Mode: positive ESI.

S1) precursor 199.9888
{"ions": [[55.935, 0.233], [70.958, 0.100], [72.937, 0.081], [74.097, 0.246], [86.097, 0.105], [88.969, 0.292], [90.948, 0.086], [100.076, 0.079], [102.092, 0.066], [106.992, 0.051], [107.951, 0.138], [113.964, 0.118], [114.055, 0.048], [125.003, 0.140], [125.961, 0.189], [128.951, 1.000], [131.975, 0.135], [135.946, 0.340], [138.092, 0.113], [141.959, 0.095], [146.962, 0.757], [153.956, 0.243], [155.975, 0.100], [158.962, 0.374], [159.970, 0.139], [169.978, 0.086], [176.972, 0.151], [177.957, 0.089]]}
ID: Reads as inorganic or metal-containing ion. Confidence 0.80. Observed at 1.5 min.

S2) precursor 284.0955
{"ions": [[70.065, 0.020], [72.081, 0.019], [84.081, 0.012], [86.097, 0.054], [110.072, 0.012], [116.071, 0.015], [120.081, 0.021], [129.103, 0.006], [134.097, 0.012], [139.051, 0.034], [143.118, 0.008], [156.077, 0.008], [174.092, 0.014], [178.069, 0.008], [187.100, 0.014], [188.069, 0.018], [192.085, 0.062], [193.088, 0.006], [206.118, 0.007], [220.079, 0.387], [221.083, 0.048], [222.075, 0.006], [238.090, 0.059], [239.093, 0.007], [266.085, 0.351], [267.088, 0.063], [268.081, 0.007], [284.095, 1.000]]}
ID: [M+H]+ of C13H17NO4S; best candidate, uncertain: O=C(O)C(CCS)NC(Cc1ccccc1)C(=O)O. Confidence 0.68. Observed at 1.7 min.
Ranked candidates for C13H17NO4S [M+H]+: O=C(O)C(CCS)NC(Cc1ccccc1)C(=O)O, p=0.68; none of these, p=0.32
Peaks: m/z 284.095 C13H18NO4S+ (precursor); m/z 266.085 C13H16NO3S+ (H2O lost); m/z 238.090 C12H16NO2S+ (CH2O2 lost); m/z 220.079 C12H14NOS+ (CH2O2 + H2O lost); m/z 192.085 C11H14NS+ (C2H4O4 lost); m/z 120.081 C8H10N+ (C5H8O4S lost); m/z 86.097 C5H12N+ (C8H6O4S lost); m/z 72.081 C4H10N+; m/z 70.065 C4H8N+

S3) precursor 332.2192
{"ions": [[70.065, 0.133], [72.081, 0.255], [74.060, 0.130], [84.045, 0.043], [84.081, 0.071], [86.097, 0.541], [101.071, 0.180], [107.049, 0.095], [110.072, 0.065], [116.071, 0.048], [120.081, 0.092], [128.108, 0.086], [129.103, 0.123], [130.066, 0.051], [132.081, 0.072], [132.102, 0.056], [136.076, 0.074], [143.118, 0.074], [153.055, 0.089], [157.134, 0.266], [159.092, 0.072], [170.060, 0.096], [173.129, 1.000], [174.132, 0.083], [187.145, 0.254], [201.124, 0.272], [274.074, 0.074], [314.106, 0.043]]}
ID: Ion C15H30N3O5+, likely [M+H]+ of C15H29N3O5; structure open. Confidence 0.99. Observed at 1.7 min.
Ranked candidates for C15H29N3O5 [M+H]+: Thr-Val-Ile, CCC(C)C(NC(=O)C(NC(=O)C(N)C(C)O)C(C)C)C(=O)O, p=0.20; Thr-Val-Leu, CC(C)CC(NC(=O)C(NC(=O)C(N)C(C)O)C(C)C)C(=O)O, p=0.17; none of these, p=0.63
Peaks: m/z 201.124 C9H17N2O3+ (C6H13NO2 lost); m/z 187.145 C9H19N2O2+ (C6H11NO3 lost); m/z 173.129 C8H17N2O2+ (C7H13NO3 lost); m/z 170.060 C11H8NO+ (C4H22N2O4 lost); m/z 159.092 C10H11N2+ (C5H19NO5 lost); m/z 157.134 C8H17N2O+ (C7H13NO4 lost); m/z 153.055 C8H9O3+ (C7H21N3O2 lost); m/z 143.118 C7H15N2O+ (C8H15NO4 lost); m/z 136.076 C8H10NO+ (C7H20N2O4 lost); m/z 132.102 C6H14NO2+; m/z 132.081 C9H10N+; m/z 130.066 C9H8N+; m/z 129.103 C6H13N2O+; m/z 128.108 C7H14NO+; m/z 120.081 C8H10N+; m/z 116.071 C5H10NO2+; m/z 110.072 C5H8N3+; m/z 107.049 C7H7O+; m/z 101.071 C4H9N2O+; m/z 86.097 C5H12N+; m/z 84.081 C5H10N+; m/z 84.045 C4H6NO+; m/z 74.060 C3H8NO+; m/z 72.081 C4H10N+; m/z 70.065 C4H8N+

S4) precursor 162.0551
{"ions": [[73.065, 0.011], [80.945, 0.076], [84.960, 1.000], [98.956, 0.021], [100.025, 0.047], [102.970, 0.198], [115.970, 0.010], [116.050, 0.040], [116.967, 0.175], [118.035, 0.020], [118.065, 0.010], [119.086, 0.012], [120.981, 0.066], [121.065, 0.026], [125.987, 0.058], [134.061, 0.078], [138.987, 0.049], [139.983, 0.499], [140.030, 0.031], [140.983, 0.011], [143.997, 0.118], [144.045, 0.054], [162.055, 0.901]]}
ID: Ion formula C9H8NO2+; adduct and structure open. Possibly formed in the source. Much of the strong signal is not assigned to this ion. Observed at 1.6 min.

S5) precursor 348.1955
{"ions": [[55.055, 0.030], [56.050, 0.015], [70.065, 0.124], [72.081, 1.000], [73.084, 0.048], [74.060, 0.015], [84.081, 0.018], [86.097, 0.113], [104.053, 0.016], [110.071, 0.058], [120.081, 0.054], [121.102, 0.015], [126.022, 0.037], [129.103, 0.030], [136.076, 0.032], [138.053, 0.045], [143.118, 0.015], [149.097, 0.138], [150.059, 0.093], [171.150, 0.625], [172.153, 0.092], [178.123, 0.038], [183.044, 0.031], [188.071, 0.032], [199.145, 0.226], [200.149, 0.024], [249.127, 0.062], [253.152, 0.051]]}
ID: [M+H]+ of C15H29N3O4S; a weak lead is Val-Val-Met, CSCCC(NC(=O)C(NC(=O)C(N)C(C)C)C(C)C)C(=O)O or something close to it. Confidence 0.54. Observed at 1.6 min.
Ranked candidates for C15H29N3O4S [M+H]+: Val-Val-Met, CSCCC(NC(=O)C(NC(=O)C(N)C(C)C)C(C)C)C(=O)O, p=0.54; none of these, p=0.46
Peaks: m/z 249.127 C10H21N2O3S+ (C5H9NO lost); m/z 199.145 C10H19N2O2+ (C5H11NO2S lost); m/z 171.150 C9H19N2O+ (C6H11NO3S lost); m/z 150.059 C5H12NO2S+ (C10H18N2O2 lost); m/z 149.097 C10H13O+ (C5H17N3O3S lost); m/z 120.081 C8H10N+; m/z 110.071 C5H8N3+; m/z 86.097 C5H12N+; m/z 72.081 C4H10N+; m/z 70.065 C4H8N+

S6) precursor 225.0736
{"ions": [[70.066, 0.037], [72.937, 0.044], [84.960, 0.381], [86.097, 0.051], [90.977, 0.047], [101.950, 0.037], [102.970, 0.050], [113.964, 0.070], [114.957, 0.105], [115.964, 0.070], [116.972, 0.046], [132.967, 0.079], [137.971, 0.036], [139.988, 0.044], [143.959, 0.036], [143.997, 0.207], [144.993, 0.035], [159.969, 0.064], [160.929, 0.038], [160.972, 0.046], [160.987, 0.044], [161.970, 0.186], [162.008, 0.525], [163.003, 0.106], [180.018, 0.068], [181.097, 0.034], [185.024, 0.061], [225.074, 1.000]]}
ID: Tentative composition C9H14NaO5+. Another ion of the same compound would help confirm this. Much of the strong signal is not assigned to this ion. Observed at 1.7 min.

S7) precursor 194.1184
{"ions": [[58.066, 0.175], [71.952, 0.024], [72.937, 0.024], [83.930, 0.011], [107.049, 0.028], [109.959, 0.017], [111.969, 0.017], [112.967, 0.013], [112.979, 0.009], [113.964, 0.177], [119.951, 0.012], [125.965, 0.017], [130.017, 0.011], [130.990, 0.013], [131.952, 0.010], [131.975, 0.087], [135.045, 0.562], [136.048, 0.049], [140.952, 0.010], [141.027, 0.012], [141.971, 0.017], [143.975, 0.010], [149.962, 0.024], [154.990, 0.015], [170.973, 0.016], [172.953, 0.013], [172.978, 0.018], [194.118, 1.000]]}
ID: [M]+ of C11H16NO2; best candidate, uncertain: (4-carboxyphenyl)methyl-trimethylazanium, C[N+](C)(C)Cc1ccc(C(=O)O)cc1. Confidence 0.59. Observed at 1.5 min.
Ranked candidates for C11H16NO2 [M]+: (4-carboxyphenyl)methyl-trimethylazanium, C[N+](C)(C)Cc1ccc(C(=O)O)cc1, p=0.59; none of these, p=0.41
Peaks: m/z 194.118 C11H16NO2+ (precursor); m/z 135.045 C8H7O2+ (C3H9N lost); m/z 107.049 C7H7O+ (C4H9NO lost); m/z 58.066 C3H8N+ (C8H8O2 lost)

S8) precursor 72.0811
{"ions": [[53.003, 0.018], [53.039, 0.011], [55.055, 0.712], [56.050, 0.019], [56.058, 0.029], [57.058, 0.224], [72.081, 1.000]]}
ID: Tentative composition C4H10N+. Possibly formed in the source. Confidence 0.87. Observed at 1.6 min.
Peaks: m/z 72.081 C4H10N+ (precursor); m/z 55.055 C4H7+ (NH3 lost)

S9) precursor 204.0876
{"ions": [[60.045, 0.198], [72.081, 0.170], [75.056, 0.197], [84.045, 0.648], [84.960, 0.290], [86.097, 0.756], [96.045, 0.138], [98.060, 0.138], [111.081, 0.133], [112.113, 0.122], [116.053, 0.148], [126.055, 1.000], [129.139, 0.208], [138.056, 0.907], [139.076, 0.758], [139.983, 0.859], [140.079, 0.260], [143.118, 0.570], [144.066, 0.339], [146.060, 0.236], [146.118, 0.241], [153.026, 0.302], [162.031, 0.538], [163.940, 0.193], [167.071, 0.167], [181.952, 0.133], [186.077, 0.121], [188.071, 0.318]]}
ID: Tentative composition C8H14NO5+. Observed at 1.7 min.

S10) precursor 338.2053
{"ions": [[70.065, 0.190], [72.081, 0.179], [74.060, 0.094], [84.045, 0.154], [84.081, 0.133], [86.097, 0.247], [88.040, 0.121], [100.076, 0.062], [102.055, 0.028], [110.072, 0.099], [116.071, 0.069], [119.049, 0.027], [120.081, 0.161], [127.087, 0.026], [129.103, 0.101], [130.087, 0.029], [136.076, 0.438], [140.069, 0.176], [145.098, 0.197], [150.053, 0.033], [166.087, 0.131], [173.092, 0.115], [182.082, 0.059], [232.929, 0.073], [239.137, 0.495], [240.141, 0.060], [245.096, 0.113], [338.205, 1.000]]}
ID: Tentative composition C15H29N3NaO4+. Confidence 0.66. Observed at 1.6 min.
Ranked candidates for C15H29N3O4 [M+Na]+: CC(C)C(N)C(=O)NC(C(=O)NC(C(=O)O)C(C)C)C(C)C, p=0.39; none of these, p=0.61
Peaks: m/z 338.205 C15H29N3NaO4+ (precursor); m/z 239.137 C10H20N2NaO3+ (C5H9NO lost); m/z 182.082 C9H12NO3+ (C6H17N2NaO lost); m/z 173.092 C7H13N2O3+ (C8H16NNaO lost); m/z 166.087 C9H12NO2+ (C6H17N2NaO2 lost); m/z 150.053 C6H9NNaO2+ (C9H20N2O2 lost); m/z 145.098 C6H13N2O2+ (C9H16NNaO2 lost); m/z 140.069 C5H11NNaO2+ (C10H18N2O2 lost); m/z 136.076 C8H10NO+; m/z 130.087 C6H12NO2+; m/z 129.103 C6H13N2O+; m/z 127.087 C6H11N2O+; m/z 120.081 C8H10N+; m/z 119.049 C8H7O+; m/z 116.071 C5H10NO2+; m/z 110.072 C5H8N3+; m/z 102.055 C4H8NO2+; m/z 100.076 C5H10NO+; m/z 88.040 C3H6NO2+; m/z 86.097 C5H12N+; m/z 84.081 C5H10N+; m/z 84.045 C4H6NO+; m/z 74.060 C3H8NO+; m/z 72.081 C4H10N+; m/z 70.065 C4H8N+

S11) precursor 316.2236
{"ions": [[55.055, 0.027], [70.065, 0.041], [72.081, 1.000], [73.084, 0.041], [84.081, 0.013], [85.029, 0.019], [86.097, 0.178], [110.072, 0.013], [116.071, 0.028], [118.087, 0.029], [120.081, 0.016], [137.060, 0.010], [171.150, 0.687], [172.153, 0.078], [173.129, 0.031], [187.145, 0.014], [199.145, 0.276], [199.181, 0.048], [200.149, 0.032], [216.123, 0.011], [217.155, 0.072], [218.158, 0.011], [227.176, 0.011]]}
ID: Likely CC(C)C(N)C(=O)NC(C(=O)NC(C(=O)O)C(C)C)C(C)C or a close isomer (C15H29N3O4, [M+H]+). Likely class: Polypeptides. Confidence 0.71. Observed at 1.6 min.
Ranked candidates for C15H29N3O4 [M+H]+: CC(C)C(N)C(=O)NC(C(=O)NC(C(=O)O)C(C)C)C(C)C, p=0.71; none of these, p=0.29
Peaks: m/z 217.155 C10H21N2O3+ (C5H9NO lost); m/z 199.181 C11H23N2O+ (C4H7NO3 lost); m/z 199.145 C10H19N2O2+ (C5H11NO2 lost); m/z 171.150 C9H19N2O+ (C6H11NO3 lost); m/z 86.097 C5H12N+; m/z 72.081 C4H10N+; m/z 70.065 C4H8N+

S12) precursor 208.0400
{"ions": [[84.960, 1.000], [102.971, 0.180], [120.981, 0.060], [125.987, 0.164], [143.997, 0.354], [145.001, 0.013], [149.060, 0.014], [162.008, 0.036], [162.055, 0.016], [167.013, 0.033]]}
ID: Likely calcium adduct ion: CaC7H10N3O2+. Confidence 0.80. Observed at 1.6 min.

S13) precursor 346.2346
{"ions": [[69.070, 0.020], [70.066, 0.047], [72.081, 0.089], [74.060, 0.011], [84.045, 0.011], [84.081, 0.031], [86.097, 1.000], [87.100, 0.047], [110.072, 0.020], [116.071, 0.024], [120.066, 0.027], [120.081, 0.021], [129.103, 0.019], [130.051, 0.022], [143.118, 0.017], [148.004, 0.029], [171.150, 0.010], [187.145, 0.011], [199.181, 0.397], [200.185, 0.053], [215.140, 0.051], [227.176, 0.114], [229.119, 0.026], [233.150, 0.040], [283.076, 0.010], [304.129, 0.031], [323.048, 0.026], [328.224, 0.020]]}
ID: [M+H]+ of C16H31N3O5; a weak lead is Leu-Leu-Thr, CC(C)CC(N)C(=O)NC(CC(C)C)C(=O)NC(C(=O)O)C(C)O or something close to it. Likely class: Polypeptides. Confidence 0.51. Observed at 1.6 min.
Peaks: m/z 227.176 C12H23N2O2+ (C4H9NO3 lost); m/z 215.140 C10H19N2O3+ (C6H13NO2 lost); m/z 199.181 C11H23N2O+ (C5H9NO4 lost); m/z 86.097 C5H12N+; m/z 72.081 C4H10N+; m/z 70.066 C4H8N+

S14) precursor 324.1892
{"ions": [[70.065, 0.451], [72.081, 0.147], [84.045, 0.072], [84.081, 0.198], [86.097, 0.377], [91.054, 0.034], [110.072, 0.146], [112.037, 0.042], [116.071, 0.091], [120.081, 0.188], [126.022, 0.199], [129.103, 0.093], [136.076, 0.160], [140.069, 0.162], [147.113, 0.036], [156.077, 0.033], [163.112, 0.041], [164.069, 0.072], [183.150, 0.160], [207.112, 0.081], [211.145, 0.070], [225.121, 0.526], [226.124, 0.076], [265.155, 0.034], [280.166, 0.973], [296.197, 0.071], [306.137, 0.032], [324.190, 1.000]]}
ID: Ion C14H27N3NaO4+, likely [M+Na]+ of C14H27N3O4; structure open. Confidence 0.87. Observed at 1.7 min.
Peaks: m/z 324.190 C14H27N3NaO4+ (precursor); m/z 296.197 C13H27N3NaO3+ (CO lost); m/z 225.121 C9H18N2NaO3+ (C5H9NO lost); m/z 211.145 C11H19N2O2+ (C3H8NNaO2 lost); m/z 207.112 C11H15N2O2+ (C3H12NNaO2 lost); m/z 183.150 C10H19N2O+ (C4H8NNaO3 lost); m/z 164.069 C7H11NNaO2+ (C7H16N2O2 lost); m/z 163.112 C11H15O+ (C3H12N3NaO3 lost); m/z 140.069 C5H11NNaO2+ (C9H16N2O2 lost); m/z 136.076 C8H10NO+ (C6H17N2NaO3 lost); m/z 129.103 C6H13N2O+ (C8H14NNaO3 lost); m/z 120.081 C8H10N+; m/z 116.071 C5H10NO2+; m/z 112.037 C3H7NNaO2+; m/z 110.072 C5H8N3+; m/z 86.097 C5H12N+; m/z 84.081 C5H10N+; m/z 84.045 C4H6NO+; m/z 72.081 C4H10N+; m/z 70.065 C4H8N+

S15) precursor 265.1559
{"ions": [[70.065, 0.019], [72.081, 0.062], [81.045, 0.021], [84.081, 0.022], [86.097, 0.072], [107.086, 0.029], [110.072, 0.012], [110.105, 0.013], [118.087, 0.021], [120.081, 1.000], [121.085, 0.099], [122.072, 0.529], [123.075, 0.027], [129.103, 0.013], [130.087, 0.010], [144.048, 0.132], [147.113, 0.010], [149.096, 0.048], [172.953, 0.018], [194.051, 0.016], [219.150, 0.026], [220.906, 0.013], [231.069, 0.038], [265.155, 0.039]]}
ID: Likely Phenylalanylvaline, CC(C)C(NC(=O)C(N)Cc1ccccc1)C(=O)O or a close isomer (C14H20N2O3, [M+H]+). Confidence 0.88. Observed at 1.5 min.
Ranked candidates for C14H20N2O3 [M+H]+: Phenylalanylvaline, CC(C)C(NC(=O)C(N)Cc1ccccc1)C(=O)O, p=0.88; none of these, p=0.12
Peaks: m/z 265.155 C14H21N2O3+ (precursor); m/z 149.096 C10H13O+ (C4H8N2O2 lost); m/z 120.081 C8H10N+ (C6H11NO3 lost); m/z 86.097 C5H12N+ (C9H9NO3 lost); m/z 72.081 C4H10N+ (C10H11NO3 lost)

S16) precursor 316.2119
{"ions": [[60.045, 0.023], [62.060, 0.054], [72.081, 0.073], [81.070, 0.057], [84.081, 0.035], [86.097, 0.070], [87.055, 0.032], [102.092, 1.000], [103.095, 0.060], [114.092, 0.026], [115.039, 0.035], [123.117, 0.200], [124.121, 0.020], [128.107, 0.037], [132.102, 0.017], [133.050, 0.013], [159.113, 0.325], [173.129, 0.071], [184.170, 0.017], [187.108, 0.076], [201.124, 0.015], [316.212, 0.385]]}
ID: Ion C16H30NO5+, likely [M+H]+ of C16H29NO5; structure open. A better scan would help confirm this. Confidence 0.84. Observed at 1.8 min.
Ranked candidates for C16H29NO5 [M+H]+: COC(=O)CCC(=O)OCCN1C(C)(C)CC(O)CC1(C)C, p=0.09; CC1(C)CC(OC(=O)CCCC(=O)O)CC(C)(C)N1CCO (in silico), p=0.03; none of these, p=0.88
Peaks: m/z 316.212 C16H30NO5+ (precursor); m/z 123.117 C9H15+ (C7H15NO5 lost); m/z 102.092 C5H12NO+; m/z 86.097 C5H12N+; m/z 81.070 C6H9+; m/z 72.081 C4H10N+; m/z 62.060 C2H8NO+

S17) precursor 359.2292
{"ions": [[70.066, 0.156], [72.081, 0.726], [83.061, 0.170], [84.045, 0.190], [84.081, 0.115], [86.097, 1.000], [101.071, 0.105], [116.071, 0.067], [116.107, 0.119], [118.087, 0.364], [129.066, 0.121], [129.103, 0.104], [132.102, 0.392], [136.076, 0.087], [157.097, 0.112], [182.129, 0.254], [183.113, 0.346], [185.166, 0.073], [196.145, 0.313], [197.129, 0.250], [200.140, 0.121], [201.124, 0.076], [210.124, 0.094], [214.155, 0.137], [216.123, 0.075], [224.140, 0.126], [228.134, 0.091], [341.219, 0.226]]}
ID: [M+H]+ of C16H30N4O5; a weak lead is Gln-Val-Leu, CC(C)CC(NC(=O)C(NC(=O)C(N)CCC(N)=O)C(C)C)C(=O)O or something close to it. Confidence 0.51. Observed at 1.7 min.
Ranked candidates for C16H30N4O5 [M+H]+: Gln-Val-Leu, CC(C)CC(NC(=O)C(NC(=O)C(N)CCC(N)=O)C(C)C)C(=O)O, p=0.17; Gln-Val-Ile, CCC(C)C(NC(=O)C(NC(=O)C(N)CCC(N)=O)C(C)C)C(=O)O, p=0.10; Gln-Leu-Val, CC(C)CC(NC(=O)C(N)CCC(N)=O)C(=O)NC(C(=O)O)C(C)C, p=0.05; none of these, p=0.68
Peaks: m/z 341.219 C16H29N4O4+ (H2O lost); m/z 228.134 C10H18N3O3+ (C6H13NO2 lost); m/z 224.140 C11H18N3O2+ (C5H13NO3 lost); m/z 216.123 C10H18NO4+ (C6H13N3O lost); m/z 214.155 C10H20N3O2+ (C6H11NO3 lost); m/z 210.124 C10H16N3O2+ (C6H15NO3 lost); m/z 201.124 C9H17N2O3+ (C7H14N2O2 lost); m/z 200.140 C9H18N3O2+ (C7H13NO3 lost); m/z 197.129 C10H17N2O2+ (C6H14N2O3 lost); m/z 196.145 C10H18N3O+ (C6H13NO4 lost); m/z 185.166 C10H21N2O+ (C6H10N2O4 lost); m/z 183.113 C9H15N2O2+ (C7H16N2O3 lost); m/z 182.129 C9H16N3O+ (C7H15NO4 lost); m/z 157.097 C7H13N2O2+; m/z 136.076 C8H10NO+; m/z 132.102 C6H14NO2+; m/z 129.103 C6H13N2O+; m/z 129.066 C5H9N2O2+; m/z 118.087 C5H12NO2+; m/z 116.107 C6H14NO+; m/z 116.071 C5H10NO2+; m/z 101.071 C4H9N2O+; m/z 86.097 C5H12N+; m/z 84.081 C5H10N+; m/z 84.045 C4H6NO+; m/z 83.061 C4H7N2+; m/z 72.081 C4H10N+; m/z 70.066 C4H8N+

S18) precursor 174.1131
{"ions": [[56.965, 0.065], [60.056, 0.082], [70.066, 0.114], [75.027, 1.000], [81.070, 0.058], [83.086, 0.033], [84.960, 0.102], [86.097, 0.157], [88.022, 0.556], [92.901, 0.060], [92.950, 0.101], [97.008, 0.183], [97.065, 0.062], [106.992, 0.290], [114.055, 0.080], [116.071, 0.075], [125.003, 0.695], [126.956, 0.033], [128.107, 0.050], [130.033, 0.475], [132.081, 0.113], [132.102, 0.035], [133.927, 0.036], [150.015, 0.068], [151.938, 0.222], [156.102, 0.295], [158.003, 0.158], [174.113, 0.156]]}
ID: Tentative composition C8H16NO3+. Much of the strong signal is not assigned to this ion. Observed at 1.4 min.

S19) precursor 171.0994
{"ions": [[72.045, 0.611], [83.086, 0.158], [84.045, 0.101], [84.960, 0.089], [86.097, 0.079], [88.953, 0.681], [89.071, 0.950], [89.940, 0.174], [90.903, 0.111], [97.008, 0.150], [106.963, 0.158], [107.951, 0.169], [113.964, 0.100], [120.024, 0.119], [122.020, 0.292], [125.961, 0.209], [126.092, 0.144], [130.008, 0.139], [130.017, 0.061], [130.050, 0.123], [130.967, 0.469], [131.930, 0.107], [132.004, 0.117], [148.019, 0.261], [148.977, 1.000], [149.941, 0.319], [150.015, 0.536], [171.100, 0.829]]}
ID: Ion formula C7H16NaO3+; adduct and structure open. Another ion of the same compound would help confirm this. Much of the strong signal is not assigned to this ion. Observed at 1.5 min.

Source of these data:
Sample origin: Mus musculus
Instrument: Q-Exactive
Material: feces
Project: assorted dataset
